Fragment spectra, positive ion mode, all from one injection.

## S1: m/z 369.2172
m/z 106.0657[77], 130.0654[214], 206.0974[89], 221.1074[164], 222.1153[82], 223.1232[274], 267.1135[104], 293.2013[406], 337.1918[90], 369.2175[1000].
C22H29N2O3+; most likely C22H28N2O3 as [M+H]+. No structure assigned. Estimated probability 0.82. CE 27.5.
Structure candidates for C22H28N2O3 [M+H]+, most likely first: Zolunicant, COCCC1CC2CN3CCc4c([nH]c5ccccc45)C(C(=O)OC)(C2)C13, p=0.20; CCC(OCC(=O)O)C1CC2CCCN3CCC4C(=C23)N1c1ccccc14, p=0.10; not listed, p=0.70
Annotated peaks: 369.2175 C22H29N2O3+ (precursor); 337.1918 C21H25N2O2+ (CH4O lost); 293.2013 C20H25N2+ (C2H4O3 lost); 267.1135 C16H15N2O2+ (C6H14O lost); 223.1232 C15H15N2+ (C7H14O3 lost); 222.1153 C15H14N2+•; 221.1074 C15H13N2+ (C7H16O3 lost); 206.0974 C15H12N+ (C7H17NO3 lost); 130.0654 C9H8N+; 106.0657 C7H8N+

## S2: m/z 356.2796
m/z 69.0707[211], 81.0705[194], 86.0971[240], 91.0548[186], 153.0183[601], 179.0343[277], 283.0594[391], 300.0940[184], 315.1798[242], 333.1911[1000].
Best ion formula, uncertain: C20H38NO4+. CE 27.5.

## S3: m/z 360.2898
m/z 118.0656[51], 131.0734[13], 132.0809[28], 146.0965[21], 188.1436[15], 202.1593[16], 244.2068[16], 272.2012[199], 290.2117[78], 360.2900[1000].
C23H38NO2+; most likely C23H37NO2 as [M+H]+. No structure assigned. Estimated probability 0.79. CE 27.5.
Annotated peaks: 360.2900 C23H38NO2+ (precursor); 290.2117 C18H28NO2+ (C5H10 lost); 272.2012 C18H26NO+ (C5H12O lost); 244.2068 C17H26N+ (C6H12O2 lost); 202.1593 C14H20N+ (C9H18O2 lost); 188.1436 C13H18N+ (C10H20O2 lost); 146.0965 C10H12N+; 132.0809 C9H10N+; 118.0656 C8H8N+

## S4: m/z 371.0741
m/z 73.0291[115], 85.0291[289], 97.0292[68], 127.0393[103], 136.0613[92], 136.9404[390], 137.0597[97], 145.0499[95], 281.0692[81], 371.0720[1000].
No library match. No confident formula. Fragments with one fitting formula: 145.0499 C6H9O4+, 127.0393 C6H7O3+, 97.0292 C5H5O2+, 85.0291 C4H5O2+, 73.0291 C3H5O2+. CE 27.5.

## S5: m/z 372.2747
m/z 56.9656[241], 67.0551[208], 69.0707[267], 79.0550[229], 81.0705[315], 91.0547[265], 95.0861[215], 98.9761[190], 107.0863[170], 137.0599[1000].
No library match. Tentative formulas, best first: C20H38NO5+ 0.40. Fragments with one fitting formula: 107.0863 C8H11+, 95.0861 C7H11+, 91.0547 C7H7+, 81.0705 C6H9+, 79.0550 C6H7+. CE 27.5.

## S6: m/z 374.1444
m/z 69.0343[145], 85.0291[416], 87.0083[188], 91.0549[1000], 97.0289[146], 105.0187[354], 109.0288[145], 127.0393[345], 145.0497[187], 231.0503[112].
[M+NH4]+ of C16H20O9; a weak lead is O=C(O)CC(=O)OCC1OC(OCc2ccccc2)C(O)C(O)C1O or something close to it. Likely class: Organooxygen compounds. Estimated probability 0.56. CE 27.5.
Structure candidates for C16H20O9 [M+NH4]+, most likely first: O=C(O)CC(=O)OCC1OC(OCc2ccccc2)C(O)C(O)C1O, p=0.56; not listed, p=0.44
Annotated peaks: 231.0503 C9H11O7+ (C7H13NO2 lost); 145.0497 C6H9O4+; 127.0393 C6H7O3+; 109.0288 C6H5O2+; 105.0187 C3H5O4+; 97.0289 C5H5O2+; 91.0549 C7H7+; 87.0083 C3H3O3+; 85.0291 C4H5O2+; 69.0343 C4H5O+

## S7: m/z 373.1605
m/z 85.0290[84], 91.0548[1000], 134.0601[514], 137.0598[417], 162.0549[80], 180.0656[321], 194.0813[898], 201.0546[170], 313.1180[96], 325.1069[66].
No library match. Tentative formulas, best first: C16H25N2O8+ 0.50. Fragments with one fitting formula: 91.0548 C7H7+, 85.0290 C4H5O2+. CE 27.5.

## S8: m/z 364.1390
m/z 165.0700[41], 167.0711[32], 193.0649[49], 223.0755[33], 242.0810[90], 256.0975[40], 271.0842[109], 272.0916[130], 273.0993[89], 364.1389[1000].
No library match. No confident formula. Fragments with one fitting formula: 167.0711 C9H11O3+. CE 27.5.

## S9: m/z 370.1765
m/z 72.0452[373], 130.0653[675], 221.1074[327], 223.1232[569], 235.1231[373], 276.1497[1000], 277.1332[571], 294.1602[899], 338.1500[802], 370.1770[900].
Best ion formula, uncertain: C20H24N3O4+. Estimated probability 0.61. CE 27.5.
Annotated peaks: 370.1770 C20H24N3O4+ (precursor); 338.1500 C19H20N3O3+ (CH4O lost); 294.1602 C18H20N3O+ (C2H4O3 lost); 277.1332 C18H17N2O+ (C2H7NO3 lost); 276.1497 C18H18N3+ (C2H6O4 lost); 235.1231 C16H15N2+ (C4H9NO4 lost); 223.1232 C15H15N2+ (C5H9NO4 lost); 221.1074 C15H13N2+ (C5H11NO4 lost); 130.0653 C9H8N+; 72.0452 C3H6NO+

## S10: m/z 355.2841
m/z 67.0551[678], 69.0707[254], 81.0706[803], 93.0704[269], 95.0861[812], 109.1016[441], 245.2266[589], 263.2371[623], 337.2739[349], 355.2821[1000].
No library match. No confident formula. Neutral losses: H2O to 337.2739. Fragments with one fitting formula: 109.1016 C8H13+, 95.0861 C7H11+, 93.0704 C7H9+, 81.0706 C6H9+. CE 27.5.

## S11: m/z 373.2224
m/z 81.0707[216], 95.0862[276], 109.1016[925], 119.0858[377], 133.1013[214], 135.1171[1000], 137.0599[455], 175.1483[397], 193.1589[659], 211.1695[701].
C19H33O7+; most likely C19H32O7 as [M+H]+. No structure assigned. Likely class: Fatty Acyls. Estimated probability 0.95. CE 27.5.
Structure candidates for C19H32O7 [M+H]+, most likely first: CC1=CC(=O)CC(C)(C)C1CCC(C)OC1OC(CO)C(O)C(O)C1O, p=0.12; not listed, p=0.88
Annotated peaks: 211.1695 C13H23O2+ (C6H10O5 lost); 193.1589 C13H21O+ (C6H12O6 lost); 175.1483 C13H19+ (C6H14O7 lost); 137.0599 C8H9O2+; 135.1171 C10H15+; 133.1013 C10H13+; 119.0858 C9H11+; 109.1016 C8H13+; 95.0862 C7H11+; 81.0707 C6H9+

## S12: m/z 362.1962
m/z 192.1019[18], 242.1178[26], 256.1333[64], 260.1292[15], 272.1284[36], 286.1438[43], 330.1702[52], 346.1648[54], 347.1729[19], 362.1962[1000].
[M+H]+ of C20H27NO5; a weak lead is COc1cc2c(cc1OC)C13CC(OC)C(O)C=C1CCN3CC2OC or something close to it. Likely class: Erythrina alkaloids. Estimated probability 0.50. CE 27.5.
Structure candidates for C20H27NO5 [M+H]+, most likely first: COc1cc2c(cc1OC)C13CC(OC)C(O)C=C1CCN3CC2OC, p=0.39; not listed, p=0.61
Annotated peaks: 362.1962 C20H28NO5+ (precursor); 347.1729 C19H25NO5+•; 346.1648 C19H24NO5+ (CH4 lost); 330.1702 C19H24NO4+ (CH4O lost); 286.1438 C17H20NO3+ (C3H8O2 lost); 272.1284 C16H18NO3+ (C4H10O2 lost); 260.1292 C15H18NO3+ (C5H10O2 lost); 256.1333 C16H18NO2+ (C4H10O3 lost); 242.1178 C15H16NO2+ (C5H12O3 lost); 192.1019 C11H14NO2+ (C9H14O3 lost)

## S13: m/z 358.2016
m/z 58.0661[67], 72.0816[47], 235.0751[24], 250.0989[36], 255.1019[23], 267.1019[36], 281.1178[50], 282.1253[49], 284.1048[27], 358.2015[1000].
Best ion formula, uncertain: C21H28NO4+. Estimated probability 0.86. CE 27.5.
Annotated peaks: 358.2015 C21H28NO4+ (precursor); 284.1048 C17H16O4+•; 282.1253 C18H18O3+•; 281.1178 C18H17O3+ (C3H11NO lost); 255.1019 C16H15O3+ (C5H13NO lost); 72.0816 C4H10N+; 58.0661 C3H8N+

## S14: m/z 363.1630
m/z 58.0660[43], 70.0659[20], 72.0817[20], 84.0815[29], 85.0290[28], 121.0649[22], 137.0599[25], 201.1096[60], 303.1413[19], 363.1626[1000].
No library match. No confident formula. Neutral losses: C2H4O2 to 303.1413, C6H10O5 to 201.1096. Fragments with one fitting formula: 121.0649 C8H9O+, 85.0290 C4H5O2+, 84.0815 C5H10N+. CE 27.5.

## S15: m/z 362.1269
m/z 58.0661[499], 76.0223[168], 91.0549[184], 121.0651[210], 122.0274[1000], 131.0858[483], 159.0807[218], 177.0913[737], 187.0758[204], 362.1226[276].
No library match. No confident formula. Fragments with one fitting formula: 131.0858 C10H11+, 121.0651 C8H9O+, 91.0549 C7H7+. CE 27.5.

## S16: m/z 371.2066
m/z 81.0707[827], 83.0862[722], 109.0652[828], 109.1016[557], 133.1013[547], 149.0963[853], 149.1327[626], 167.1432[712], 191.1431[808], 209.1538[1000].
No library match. No confident formula. Neutral losses: C6H10O5 to 209.1538, C6H12O6 to 191.1431. Fragments with one fitting formula: 167.1432 C11H19O+, 149.1327 C11H17+, 149.0963 C10H13O+, 133.1013 C10H13+, 109.1016 C8H13+, 109.0652 C7H9O+, 83.0862 C6H11+. CE 27.5.

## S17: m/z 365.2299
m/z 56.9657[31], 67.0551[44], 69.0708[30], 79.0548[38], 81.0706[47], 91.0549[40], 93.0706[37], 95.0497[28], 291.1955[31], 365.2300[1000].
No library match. No confident formula. Fragments with one fitting formula: 95.0497 C6H7O+, 93.0706 C7H9+, 91.0549 C7H7+, 81.0706 C6H9+, 79.0548 C6H7+. CE 27.5.

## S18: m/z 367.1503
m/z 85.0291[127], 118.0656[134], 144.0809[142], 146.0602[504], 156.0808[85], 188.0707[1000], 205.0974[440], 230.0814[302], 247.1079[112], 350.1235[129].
[M+H]+ of C17H22N2O7; a weak lead is 1-beta-D-Glucopyranosyl-L-tryptophan, NC(Cc1cn(C2OC(CO)C(O)C(O)C2O)c2ccccc12)C(=O)O or something close to it. Estimated probability 0.60. CE 27.5.
Structure candidates for C17H22N2O7 [M+H]+, most likely first: Tryptophan 2-C-mannoside, NC(Cc1c(C2OC(CO)C(O)C(O)C2O)[nH]c2ccccc12)C(=O)O, p=0.29; 1-beta-D-Glucopyranosyl-L-tryptophan, NC(Cc1cn(C2OC(CO)C(O)C(O)C2O)c2ccccc12)C(=O)O, p=0.09; NC(Cc1c[nH]c2ccccc12)C(=O)OC1C(O)OC(CO)C(O)C1O, p=0.04; not listed, p=0.58
Annotated peaks: 350.1235 C17H20NO7+ (NH3 lost); 247.1079 C13H15N2O3+ (C4H8O4 lost); 230.0814 C13H12NO3+ (C4H11NO4 lost); 205.0974 C11H13N2O2+ (C6H10O5 lost); 188.0707 C11H10NO2+ (C6H13NO5 lost); 156.0808 C11H10N+; 146.0602 C9H8NO+; 144.0809 C10H10N+; 118.0656 C8H8N+; 85.0291 C4H5O2+

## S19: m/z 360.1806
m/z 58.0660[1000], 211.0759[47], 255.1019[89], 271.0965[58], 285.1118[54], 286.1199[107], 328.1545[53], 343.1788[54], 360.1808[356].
Best ion formula, uncertain: C20H26NO5+. Estimated probability 0.86. CE 27.5.
Annotated peaks: 360.1808 C20H26NO5+ (precursor); 328.1545 C19H22NO4+ (CH4O lost); 286.1199 C17H18O4+•; 285.1118 C17H17O4+ (C3H9NO lost); 271.0965 C16H15O4+ (C4H11NO lost); 255.1019 C16H15O3+ (C4H11NO2 lost); 211.0759 C14H11O2+ (C6H15NO3 lost); 58.0660 C3H8N+

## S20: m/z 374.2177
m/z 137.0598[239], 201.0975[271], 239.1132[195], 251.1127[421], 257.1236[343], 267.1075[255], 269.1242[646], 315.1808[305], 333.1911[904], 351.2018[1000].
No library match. No confident formula. CE 27.5.

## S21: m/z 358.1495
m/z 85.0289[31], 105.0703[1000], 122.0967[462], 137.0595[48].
Best ion formula, uncertain: C16H24NO8+. Estimated probability 0.61. CE 27.5.
Annotated peaks: 137.0595 C8H9O2+; 122.0967 C8H12N+; 105.0703 C8H9+

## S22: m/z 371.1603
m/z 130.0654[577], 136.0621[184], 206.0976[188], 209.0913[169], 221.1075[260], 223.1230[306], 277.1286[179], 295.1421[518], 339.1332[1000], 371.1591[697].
Best ion formula, uncertain: C20H23N2O5+. Estimated probability 0.63. CE 27.5.
Annotated peaks: 371.1591 C20H23N2O5+ (precursor); 339.1332 C19H19N2O4+ (CH4O lost); 223.1230 C15H15N2+ (C5H8O5 lost); 221.1075 C15H13N2+ (C5H10O5 lost); 209.0913 C10H13N2O3+ (C10H10O2 lost); 206.0976 C15H12N+ (C5H11NO5 lost); 130.0654 C9H8N+

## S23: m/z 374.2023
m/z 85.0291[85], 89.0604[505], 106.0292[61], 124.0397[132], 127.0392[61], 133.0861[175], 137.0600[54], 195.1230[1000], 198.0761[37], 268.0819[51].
[M+NH4]+ of C14H28O10; a weak lead is OCCOCCOCCOCCOC1OC(CO)C(O)C(O)C1O or something close to it. Likely class: Organooxygen compounds. Estimated probability 0.67. CE 27.5.
Structure candidates for C14H28O10 [M+NH4]+, most likely first: OCCOCCOCCOCCOC1OC(CO)C(O)C(O)C1O, p=0.67; not listed, p=0.33
Annotated peaks: 195.1230 C8H19O5+ (C6H13NO5 lost); 137.0600 C8H9O2+; 133.0861 C6H13O3+; 127.0392 C6H7O3+; 89.0604 C4H9O2+; 85.0291 C4H5O2+

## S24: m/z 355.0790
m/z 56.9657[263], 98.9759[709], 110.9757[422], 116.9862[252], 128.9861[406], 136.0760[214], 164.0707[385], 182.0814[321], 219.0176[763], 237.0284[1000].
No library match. No confident formula. Fragments with one fitting formula: 136.0760 C8H10NO+. CE 27.5.

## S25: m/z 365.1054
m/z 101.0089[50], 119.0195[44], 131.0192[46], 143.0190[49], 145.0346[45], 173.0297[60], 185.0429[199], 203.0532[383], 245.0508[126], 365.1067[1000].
C12H22NaO11+; most likely C12H22O11 as [M+Na]+. No structure assigned. Estimated probability 0.79. CE 27.5.
Annotated peaks: 365.1067 C12H22NaO11+ (precursor); 245.0508 C6H13O10+ (C6H9NaO lost); 203.0532 C6H12NaO6+ (C6H10O5 lost); 185.0429 C6H10NaO5+ (C6H12O6 lost); 173.0297 C3H9O8+ (C9H13NaO3 lost); 143.0190 C2H7O7+

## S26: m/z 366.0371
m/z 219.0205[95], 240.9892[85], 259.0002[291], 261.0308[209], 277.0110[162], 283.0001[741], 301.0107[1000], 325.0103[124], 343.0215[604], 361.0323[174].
Reads as metal adduct ion. Estimated probability 0.53. CE 27.5.

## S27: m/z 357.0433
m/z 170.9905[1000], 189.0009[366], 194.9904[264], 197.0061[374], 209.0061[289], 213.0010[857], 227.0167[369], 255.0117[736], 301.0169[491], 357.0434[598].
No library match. Tentative formulas, best first: C12H14NaO11+ 0.09. Neutral losses: C6H10O5 to 194.9904. CE 27.5.

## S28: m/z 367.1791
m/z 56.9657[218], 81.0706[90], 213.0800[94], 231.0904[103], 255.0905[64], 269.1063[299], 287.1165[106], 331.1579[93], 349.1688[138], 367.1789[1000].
Reads as metal adduct ion. Estimated probability 0.56. CE 27.5.

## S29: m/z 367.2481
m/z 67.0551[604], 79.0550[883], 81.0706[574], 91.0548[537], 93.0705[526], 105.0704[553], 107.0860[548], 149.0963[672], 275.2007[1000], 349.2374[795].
Tentatively the lipid MG 18:4;O (C21H34O5, [M+H]+). Estimated probability 0.69. CE 27.5.
Annotated peaks: 349.2374 C21H33O4+ (H2O lost); 275.2007 C18H27O2+ (C3H8O3 lost); 149.0963 C10H13O+; 107.0860 C8H11+; 105.0704 C8H9+; 93.0705 C7H9+; 91.0548 C7H7+; 81.0706 C6H9+; 79.0550 C6H7+; 67.0551 C5H7+

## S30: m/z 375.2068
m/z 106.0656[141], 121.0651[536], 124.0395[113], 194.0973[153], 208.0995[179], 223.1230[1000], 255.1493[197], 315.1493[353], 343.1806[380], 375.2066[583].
Best ion formula, uncertain: C24H27N2O2+. Estimated probability 0.61. CE 27.5.
Annotated peaks: 375.2066 C24H27N2O2+ (precursor); 343.1806 C23H23N2O+ (CH4O lost); 315.1493 C21H19N2O+ (C3H8O lost); 255.1493 C16H19N2O+ (C8H8O lost); 223.1230 C15H15N2+ (C9H12O2 lost); 208.0995 C14H12N2+•; 194.0973 C14H12N+ (C10H15NO2 lost); 124.0395 C6H6NO2+; 121.0651 C8H9O+; 106.0656 C7H8N+

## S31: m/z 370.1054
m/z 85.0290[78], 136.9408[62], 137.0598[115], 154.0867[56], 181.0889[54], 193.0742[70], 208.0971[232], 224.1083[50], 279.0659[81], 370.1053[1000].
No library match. No confident formula. Fragments with one fitting formula: 154.0867 C8H12NO2+, 85.0290 C4H5O2+. CE 27.5.

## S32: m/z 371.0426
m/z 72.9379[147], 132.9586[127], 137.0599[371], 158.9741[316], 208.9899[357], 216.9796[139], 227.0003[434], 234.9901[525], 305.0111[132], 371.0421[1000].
Reads as iron adduct ion (FeC14H19O8+). Estimated probability 0.74. CE 27.5.

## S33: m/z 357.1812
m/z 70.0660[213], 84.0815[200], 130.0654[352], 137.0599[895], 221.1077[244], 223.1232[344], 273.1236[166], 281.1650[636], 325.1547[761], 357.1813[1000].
Best ion formula, uncertain: C20H25N2O4+. Estimated probability 0.57. CE 27.5.
Annotated peaks: 357.1813 C20H25N2O4+ (precursor); 325.1547 C19H21N2O3+ (CH4O lost); 281.1650 C18H21N2O+ (C2H4O3 lost); 273.1236 C15H17N2O3+ (C5H8O lost); 223.1232 C15H15N2+ (C5H10O4 lost); 221.1077 C15H13N2+ (C5H12O4 lost); 137.0599 C8H9O2+; 130.0654 C9H8N+; 84.0815 C5H10N+; 70.0660 C4H8N+

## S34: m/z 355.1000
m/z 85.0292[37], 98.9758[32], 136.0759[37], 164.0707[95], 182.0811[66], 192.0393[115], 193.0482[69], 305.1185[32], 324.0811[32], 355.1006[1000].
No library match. No confident formula. Neutral losses: C6H10O5 to 193.0482. Fragments with one fitting formula: 136.0759 C8H10NO+, 85.0292 C4H5O2+. CE 27.5.

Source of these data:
Species named by the depositors: Erythrina variegata
Acquired on: Q Exactive
Dataset: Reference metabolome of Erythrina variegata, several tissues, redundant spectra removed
